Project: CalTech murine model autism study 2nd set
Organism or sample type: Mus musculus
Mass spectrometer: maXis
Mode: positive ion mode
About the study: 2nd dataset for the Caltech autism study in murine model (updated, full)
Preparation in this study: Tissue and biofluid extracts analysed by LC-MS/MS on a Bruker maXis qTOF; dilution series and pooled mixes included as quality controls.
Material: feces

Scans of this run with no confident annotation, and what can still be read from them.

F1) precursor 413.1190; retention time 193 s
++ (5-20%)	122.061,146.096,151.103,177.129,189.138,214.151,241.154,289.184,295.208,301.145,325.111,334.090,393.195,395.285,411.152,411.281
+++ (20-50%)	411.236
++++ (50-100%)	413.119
Ion formula probably C20H22NaO8+. A better scan would help confirm this.

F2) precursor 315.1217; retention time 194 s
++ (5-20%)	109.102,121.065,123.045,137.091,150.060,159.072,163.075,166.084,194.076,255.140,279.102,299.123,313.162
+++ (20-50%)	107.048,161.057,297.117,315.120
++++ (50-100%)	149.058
Ion C18H19O5+, likely [M+H]+ of C18H18O5; structure open.
Ranked candidates for C18H18O5 [M+H]+: 0.14 4'-Hydroxyenterolactone, O=C1OCC(Cc2ccc(O)c(O)c2)C1Cc1cccc(O)c1; 0.06 2'-Hydroxyenterolactone, O=C1OCC(Cc2cccc(O)c2O)C1Cc1cccc(O)c1; 0.03 6'-Hydroxyenterolactone, O=C1OCC(Cc2cc(O)ccc2O)C1Cc1cccc(O)c1; 0.77 none of these

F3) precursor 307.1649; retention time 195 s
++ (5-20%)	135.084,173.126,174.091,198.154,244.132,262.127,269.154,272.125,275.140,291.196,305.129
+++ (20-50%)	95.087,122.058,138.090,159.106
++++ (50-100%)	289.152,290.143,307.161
Losses from the precursor: H2O to 289.152.

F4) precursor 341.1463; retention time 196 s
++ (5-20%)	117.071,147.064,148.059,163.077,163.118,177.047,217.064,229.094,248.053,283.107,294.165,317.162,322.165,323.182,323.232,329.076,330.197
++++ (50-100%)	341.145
The ion is C17H22N2NaO4+. Another ion of the same compound would help confirm this.

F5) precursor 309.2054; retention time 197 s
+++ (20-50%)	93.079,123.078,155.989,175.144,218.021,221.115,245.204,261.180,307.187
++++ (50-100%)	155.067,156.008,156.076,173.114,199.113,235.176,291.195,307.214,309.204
Ion formula probably C18H29O4+. Much of the strong signal is not assigned to this ion.

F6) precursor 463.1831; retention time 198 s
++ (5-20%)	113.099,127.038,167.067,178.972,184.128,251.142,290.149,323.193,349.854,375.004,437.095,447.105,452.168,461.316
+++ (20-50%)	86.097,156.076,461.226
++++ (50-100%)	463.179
Ion formula probably C24H28N2NaO6+. Another ion of the same compound would help confirm this.

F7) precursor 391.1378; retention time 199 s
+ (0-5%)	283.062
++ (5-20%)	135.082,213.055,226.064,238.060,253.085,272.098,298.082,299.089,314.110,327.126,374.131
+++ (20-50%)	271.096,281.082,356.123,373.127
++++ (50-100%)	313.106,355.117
Ion C20H23O8+, likely [M+H]+ of C20H22O8; structure open.
Ranked candidates for C20H22O8 [M+H]+: 0.30 COc1cc(CCC(=O)O)cc(-c2cc(CCC(=O)O)cc(OC)c2O)c1O; 0.04 COc1ccc(-c2c(CCC(=O)O)cc(OC)c(OC)c2OC)c(C(=O)O)c1; 0.66 none of these

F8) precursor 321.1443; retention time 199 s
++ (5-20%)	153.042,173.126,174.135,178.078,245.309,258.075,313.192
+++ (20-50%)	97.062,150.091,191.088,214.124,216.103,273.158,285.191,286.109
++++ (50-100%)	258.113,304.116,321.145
Losses from the precursor: NH3 to 304.116.

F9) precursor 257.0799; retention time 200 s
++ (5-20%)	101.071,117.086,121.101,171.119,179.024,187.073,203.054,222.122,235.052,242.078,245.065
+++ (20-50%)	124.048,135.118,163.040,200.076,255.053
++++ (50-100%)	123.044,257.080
Ion C15H13O4+, likely [M+H]+ of C15H12O4; structure open.

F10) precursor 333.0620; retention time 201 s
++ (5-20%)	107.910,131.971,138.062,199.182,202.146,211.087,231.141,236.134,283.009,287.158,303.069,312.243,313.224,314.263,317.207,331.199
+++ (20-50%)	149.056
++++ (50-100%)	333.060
The ion is C12H14N4NaO4S+. Another ion of the same compound would help confirm this.

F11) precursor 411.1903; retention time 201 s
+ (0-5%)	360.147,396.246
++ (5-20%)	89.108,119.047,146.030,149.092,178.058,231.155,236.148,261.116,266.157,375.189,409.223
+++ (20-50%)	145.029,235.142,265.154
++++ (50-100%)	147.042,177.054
Ion C23H27N2O5+, likely [M+H]+ of C23H26N2O5; structure open. A better scan would help confirm this.
Ranked candidates for C23H26N2O5 [M+H]+: 0.34 COc1cc(C=CC(=O)NCCCCNC(=O)C=Cc2ccc(O)cc2)ccc1O; 0.05 Coumaroyl feruloylputrescine, COc1cc(C=CC(=O)N(CCCCN)C(=O)C=Cc2ccc(O)cc2)ccc1O; 0.61 none of these

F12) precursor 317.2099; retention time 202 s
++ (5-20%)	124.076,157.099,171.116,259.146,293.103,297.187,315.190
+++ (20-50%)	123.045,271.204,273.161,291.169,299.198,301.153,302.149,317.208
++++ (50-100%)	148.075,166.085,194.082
Ion formula probably C20H29O3+. Much of the strong signal is not assigned to this ion.

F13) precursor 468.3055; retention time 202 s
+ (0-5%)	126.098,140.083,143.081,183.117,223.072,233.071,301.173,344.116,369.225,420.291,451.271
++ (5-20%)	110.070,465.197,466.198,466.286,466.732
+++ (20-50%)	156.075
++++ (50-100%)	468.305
Ion formula probably C22H47NO7P+. A better scan would help confirm this.

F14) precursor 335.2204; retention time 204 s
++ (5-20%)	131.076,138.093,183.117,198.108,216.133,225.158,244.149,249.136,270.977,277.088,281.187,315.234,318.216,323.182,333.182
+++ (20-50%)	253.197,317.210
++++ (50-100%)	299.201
Ion C20H31O4+, likely [M+H]+ of C20H30O4; structure open.

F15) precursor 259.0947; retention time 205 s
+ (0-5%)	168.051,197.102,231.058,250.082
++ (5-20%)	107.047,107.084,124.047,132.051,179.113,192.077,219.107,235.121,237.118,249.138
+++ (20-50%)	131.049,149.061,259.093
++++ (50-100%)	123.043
Ion formula probably C15H15O4+. A better scan would help confirm this.

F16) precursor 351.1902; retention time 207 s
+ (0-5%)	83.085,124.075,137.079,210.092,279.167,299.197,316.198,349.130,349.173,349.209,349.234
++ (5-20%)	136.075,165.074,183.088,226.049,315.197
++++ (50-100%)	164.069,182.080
Ranked ion formulas (unconfirmed): C18H27N2O5+, score 0.37.

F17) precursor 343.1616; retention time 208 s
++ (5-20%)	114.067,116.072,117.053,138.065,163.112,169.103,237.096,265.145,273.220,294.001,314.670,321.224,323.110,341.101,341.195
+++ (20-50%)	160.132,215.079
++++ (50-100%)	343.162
The ion is C17H24N2NaO4+. Another ion of the same compound would help confirm this.

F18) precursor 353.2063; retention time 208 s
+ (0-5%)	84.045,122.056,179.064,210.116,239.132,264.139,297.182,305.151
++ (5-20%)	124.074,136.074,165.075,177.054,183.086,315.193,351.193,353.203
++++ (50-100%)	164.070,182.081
Ion formula probably C18H29N2O5+.

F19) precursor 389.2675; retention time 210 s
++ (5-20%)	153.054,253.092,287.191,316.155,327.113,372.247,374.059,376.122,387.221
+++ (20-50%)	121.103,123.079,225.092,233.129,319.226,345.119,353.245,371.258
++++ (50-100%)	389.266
Ion formula probably C24H37O4+. Much of the strong signal is not assigned to this ion.

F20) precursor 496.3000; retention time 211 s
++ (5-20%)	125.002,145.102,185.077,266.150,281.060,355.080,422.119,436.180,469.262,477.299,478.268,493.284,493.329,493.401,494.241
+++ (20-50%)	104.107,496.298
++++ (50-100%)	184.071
Tentatively the lipid PC 15:0 (C23H46NO8P, [M+H]+).

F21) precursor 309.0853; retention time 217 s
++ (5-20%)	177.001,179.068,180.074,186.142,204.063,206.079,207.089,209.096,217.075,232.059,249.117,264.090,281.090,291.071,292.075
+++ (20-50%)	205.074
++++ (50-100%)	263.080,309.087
Ion formula probably C17H13N2O4+.
Ranked candidates for C17H12N2O4 [M+H]+: 0.49 Flazin, O=C(O)c1cc2c([nH]c3ccccc32)c(-c2ccc(CO)o2)n1; 0.51 none of these

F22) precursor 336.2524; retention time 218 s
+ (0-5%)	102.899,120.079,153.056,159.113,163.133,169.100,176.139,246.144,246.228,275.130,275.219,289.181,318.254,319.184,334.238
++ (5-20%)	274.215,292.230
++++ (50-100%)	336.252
Ion formula probably C20H34NO3+.

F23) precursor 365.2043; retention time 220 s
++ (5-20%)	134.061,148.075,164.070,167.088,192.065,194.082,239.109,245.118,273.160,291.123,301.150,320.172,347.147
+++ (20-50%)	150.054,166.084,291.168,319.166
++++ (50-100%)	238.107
Ion formula probably C19H29N2O5+.

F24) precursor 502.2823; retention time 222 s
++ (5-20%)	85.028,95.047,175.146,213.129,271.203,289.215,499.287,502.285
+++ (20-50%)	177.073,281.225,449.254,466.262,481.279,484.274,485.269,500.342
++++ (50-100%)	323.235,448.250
[M+H]+ of C25H43NO7S; probably CC(CC(=O)NCCS(=O)(=O)O)C1CCC2C3C(O)CC4CC(O)CCC4(C)C3CC(O)C12C or a near isomer.

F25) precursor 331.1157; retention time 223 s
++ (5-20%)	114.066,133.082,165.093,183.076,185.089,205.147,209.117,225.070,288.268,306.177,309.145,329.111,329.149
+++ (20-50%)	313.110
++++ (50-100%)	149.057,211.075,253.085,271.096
Ion formula probably C18H19O6+.
